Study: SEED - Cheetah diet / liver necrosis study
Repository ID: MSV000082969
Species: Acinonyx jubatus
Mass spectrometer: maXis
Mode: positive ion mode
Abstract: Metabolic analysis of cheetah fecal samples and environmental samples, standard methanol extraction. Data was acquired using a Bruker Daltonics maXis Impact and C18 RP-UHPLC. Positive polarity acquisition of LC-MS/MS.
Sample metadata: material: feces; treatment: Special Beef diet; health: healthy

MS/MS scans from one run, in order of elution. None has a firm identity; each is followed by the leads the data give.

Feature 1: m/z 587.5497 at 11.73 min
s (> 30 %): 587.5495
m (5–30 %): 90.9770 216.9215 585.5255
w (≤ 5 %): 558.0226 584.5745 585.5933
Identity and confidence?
Likely inorganic or metal-containing ion. Confidence 0.80.

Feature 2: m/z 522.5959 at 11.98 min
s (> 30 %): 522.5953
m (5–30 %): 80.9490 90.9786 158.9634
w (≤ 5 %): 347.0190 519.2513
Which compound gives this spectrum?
Likely inorganic or metal-containing ion. Confidence 0.65.

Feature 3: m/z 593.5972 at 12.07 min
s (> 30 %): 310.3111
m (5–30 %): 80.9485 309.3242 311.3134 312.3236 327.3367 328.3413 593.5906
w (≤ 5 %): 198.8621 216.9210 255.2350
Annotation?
Ion formula probably C38H77N2O2+. This spectrum alone may not be enough to confirm it. Confidence 0.73.
Fragment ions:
  327.3367 C20H43N2O+
  310.3111 C20H40NO+
Structure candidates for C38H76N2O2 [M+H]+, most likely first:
  0.45 CCCCCCCCCCCCCCCCCC(=O)NCCNC(=O)CCCCCCCCCCCCCCCCC
  0.03 N-(2-aminoethyl)-N-octadecanoyloctadecanamide, CCCCCCCCCCCCCCCCCC(=O)N(CCN)C(=O)CCCCCCCCCCCCCCCCC
  0.52 not listed
